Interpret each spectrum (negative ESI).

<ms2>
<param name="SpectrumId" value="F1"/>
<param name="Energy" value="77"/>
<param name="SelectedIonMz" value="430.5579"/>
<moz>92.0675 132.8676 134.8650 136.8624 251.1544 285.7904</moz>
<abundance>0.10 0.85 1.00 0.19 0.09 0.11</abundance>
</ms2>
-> Reads as inorganic or metal-containing ion. (p = 0.80). Eluted at 154 s.

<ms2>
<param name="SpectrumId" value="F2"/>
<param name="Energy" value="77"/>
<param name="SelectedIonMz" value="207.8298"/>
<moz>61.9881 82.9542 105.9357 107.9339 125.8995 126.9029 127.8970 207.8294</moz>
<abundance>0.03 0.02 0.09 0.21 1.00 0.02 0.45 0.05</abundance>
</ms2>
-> Reads as inorganic or metal-containing ion. (p = 0.80). Eluted at 156 s.

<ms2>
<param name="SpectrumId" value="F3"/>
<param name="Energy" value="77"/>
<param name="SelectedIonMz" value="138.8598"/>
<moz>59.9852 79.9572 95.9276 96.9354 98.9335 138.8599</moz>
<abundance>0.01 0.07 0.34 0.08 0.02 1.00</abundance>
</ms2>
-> Reads as inorganic or metal-containing ion. (p = 0.80). Eluted at 156 s.

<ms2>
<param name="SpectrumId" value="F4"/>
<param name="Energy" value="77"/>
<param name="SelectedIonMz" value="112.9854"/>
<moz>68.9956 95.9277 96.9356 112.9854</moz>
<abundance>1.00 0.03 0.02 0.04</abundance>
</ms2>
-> Precursor loses CO2 to 68.9956. [M-H]- of C2HF3O2; best candidate, uncertain: Trifluoroacetic acid, O=C(O)C(F)(F)F. Class: Carboxylic acids and derivatives. (p = 0.53). Eluted at 156 s.
Candidates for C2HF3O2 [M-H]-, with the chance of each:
- Trifluoroacetic acid, O=C(O)C(F)(F)F: 53%
- 2,2-difluoro-2-hydroxyacetyl fluoride, O=C(F)C(O)(F)F: 7%
- 3,3,4-trifluorodioxetane, FC1OOC1(F)F: 3%
- none of these: 37%

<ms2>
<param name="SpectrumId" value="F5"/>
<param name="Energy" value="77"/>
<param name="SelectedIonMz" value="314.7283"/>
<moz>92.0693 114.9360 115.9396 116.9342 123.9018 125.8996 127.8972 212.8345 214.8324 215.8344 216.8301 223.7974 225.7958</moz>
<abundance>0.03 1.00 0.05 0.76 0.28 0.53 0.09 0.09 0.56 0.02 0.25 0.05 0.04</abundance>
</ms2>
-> Reads as inorganic or metal-containing ion. (p = 0.80). Eluted at 157 s.

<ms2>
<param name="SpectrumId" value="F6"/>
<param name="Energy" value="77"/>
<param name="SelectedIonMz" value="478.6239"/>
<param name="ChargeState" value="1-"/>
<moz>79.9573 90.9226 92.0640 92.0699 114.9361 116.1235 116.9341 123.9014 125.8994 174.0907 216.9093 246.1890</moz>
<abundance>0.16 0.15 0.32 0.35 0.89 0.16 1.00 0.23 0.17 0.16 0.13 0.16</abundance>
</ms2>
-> Reads as inorganic or metal-containing ion. (p = 0.80). Eluted at 158 s.

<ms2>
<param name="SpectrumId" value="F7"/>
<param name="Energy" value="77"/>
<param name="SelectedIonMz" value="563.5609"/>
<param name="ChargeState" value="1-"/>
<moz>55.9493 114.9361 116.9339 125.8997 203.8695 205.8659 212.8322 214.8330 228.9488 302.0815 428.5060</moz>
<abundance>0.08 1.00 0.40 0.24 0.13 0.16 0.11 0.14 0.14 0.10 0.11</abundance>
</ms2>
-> Reads as inorganic or metal-containing ion. (p = 0.80). Eluted at 159 s.

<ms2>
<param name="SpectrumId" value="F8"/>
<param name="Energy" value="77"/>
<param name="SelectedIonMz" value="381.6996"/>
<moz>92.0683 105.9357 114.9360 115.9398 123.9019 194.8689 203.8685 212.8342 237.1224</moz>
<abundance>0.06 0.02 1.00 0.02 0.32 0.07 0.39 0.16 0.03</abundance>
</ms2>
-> Reads as inorganic or metal-containing ion. (p = 0.80). Eluted at 162 s.

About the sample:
Instrument: Thermo Q Exactive Orbitrap
Method: MS/MS negative mode
Run type: pooled QC
Sample: chromatography: HILIC; SeQuant ZIC-pHILIC (150 x 4.2 mm, 5 um); material: Cultured cells
Project: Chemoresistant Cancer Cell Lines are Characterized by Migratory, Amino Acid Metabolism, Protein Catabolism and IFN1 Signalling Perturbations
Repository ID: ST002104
